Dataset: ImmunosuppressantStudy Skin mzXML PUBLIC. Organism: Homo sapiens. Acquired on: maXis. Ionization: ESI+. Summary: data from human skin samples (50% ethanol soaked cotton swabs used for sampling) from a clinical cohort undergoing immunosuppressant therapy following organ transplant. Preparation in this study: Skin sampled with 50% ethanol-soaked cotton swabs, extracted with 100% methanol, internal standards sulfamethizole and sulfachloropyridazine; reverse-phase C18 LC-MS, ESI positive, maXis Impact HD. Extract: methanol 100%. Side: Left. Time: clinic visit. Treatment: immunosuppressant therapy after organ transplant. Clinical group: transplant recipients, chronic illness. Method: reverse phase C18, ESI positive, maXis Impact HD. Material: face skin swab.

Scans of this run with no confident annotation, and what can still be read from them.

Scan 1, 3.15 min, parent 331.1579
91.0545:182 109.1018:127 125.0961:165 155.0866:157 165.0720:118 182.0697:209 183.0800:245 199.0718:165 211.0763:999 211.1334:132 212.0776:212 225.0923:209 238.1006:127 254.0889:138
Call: Small ions: 155.0866 C12H11+, 109.1018 C8H13+, 91.0545 C7H7+.

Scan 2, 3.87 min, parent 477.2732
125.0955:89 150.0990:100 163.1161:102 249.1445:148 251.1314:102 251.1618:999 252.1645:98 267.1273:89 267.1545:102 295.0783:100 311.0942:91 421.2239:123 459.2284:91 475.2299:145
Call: No annotation.

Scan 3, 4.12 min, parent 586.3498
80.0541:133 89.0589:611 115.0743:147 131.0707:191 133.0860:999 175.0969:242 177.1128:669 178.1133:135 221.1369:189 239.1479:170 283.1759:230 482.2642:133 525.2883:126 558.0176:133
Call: Small ions: 131.0707 C6H11O3+, 89.0589 C4H9O2+.
